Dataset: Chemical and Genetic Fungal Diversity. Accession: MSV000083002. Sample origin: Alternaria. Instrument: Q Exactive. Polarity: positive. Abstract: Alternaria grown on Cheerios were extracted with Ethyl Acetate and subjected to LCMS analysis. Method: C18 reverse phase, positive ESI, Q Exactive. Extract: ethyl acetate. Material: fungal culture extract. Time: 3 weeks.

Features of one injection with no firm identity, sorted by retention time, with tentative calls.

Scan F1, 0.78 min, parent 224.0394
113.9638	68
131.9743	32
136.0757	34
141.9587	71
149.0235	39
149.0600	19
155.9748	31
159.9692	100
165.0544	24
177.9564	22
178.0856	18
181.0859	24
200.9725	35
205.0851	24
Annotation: Fragments with one fitting formula: 136.0757 C8H10NO+. Commonly read as 136.0757 (tyrosine immonium), though other structures fit. Formula: undetermined. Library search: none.

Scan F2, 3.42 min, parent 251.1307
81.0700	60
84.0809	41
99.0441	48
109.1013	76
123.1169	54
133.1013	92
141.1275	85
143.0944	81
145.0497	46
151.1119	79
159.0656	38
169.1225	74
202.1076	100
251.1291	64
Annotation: Fragments with one fitting formula: 141.1275 C9H17O+, 133.1013 C10H13+, 123.1169 C9H15+, 109.1013 C8H13+, 84.0809 C5H10N+, 81.0700 C6H9+. Commonly read as 84.0809 (lysine or pipecolate immonium), though other structures fit. Formula: undetermined. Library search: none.

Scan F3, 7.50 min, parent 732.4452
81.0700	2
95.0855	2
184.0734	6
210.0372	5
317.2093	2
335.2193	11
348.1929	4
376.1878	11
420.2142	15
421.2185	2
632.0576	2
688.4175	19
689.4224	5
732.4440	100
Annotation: Fragments with one fitting formula: 95.0855 C7H11+, 81.0700 C6H9+. Formula: undetermined. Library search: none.

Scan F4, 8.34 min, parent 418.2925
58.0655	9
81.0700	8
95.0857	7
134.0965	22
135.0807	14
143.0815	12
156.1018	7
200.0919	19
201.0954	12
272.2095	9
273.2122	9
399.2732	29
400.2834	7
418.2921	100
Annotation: Fragments with one fitting formula: 156.1018 C8H14NO2+, 143.0815 C6H11N2O2+, 135.0807 C9H11O+, 134.0965 C9H12N+, 95.0857 C7H11+, 81.0700 C6H9+, 58.0655 C3H8N+. Formula candidates: C20H40N3O6+ 0.28. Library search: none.

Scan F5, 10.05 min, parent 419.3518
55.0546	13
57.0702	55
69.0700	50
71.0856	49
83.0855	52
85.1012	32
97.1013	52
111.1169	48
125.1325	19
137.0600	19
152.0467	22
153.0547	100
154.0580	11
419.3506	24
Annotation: Ion C27H47O3+, likely [M+H]+ of C27H46O3; structure open. This scan alone may not settle the call.
Peak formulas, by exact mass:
m/z 55.0546 C4H7+
m/z 57.0702 C4H9+
m/z 69.0700 C5H9+
m/z 71.0856 C5H11+
m/z 83.0855 C6H11+
m/z 85.1012 C6H13+
m/z 97.1013 C7H13+
m/z 111.1169 C8H15+
m/z 125.1325 C9H17+
m/z 137.0600 C8H9O2+
m/z 152.0467 C8H8O3+•
m/z 153.0547 C8H9O3+
m/z 419.3506 precursor
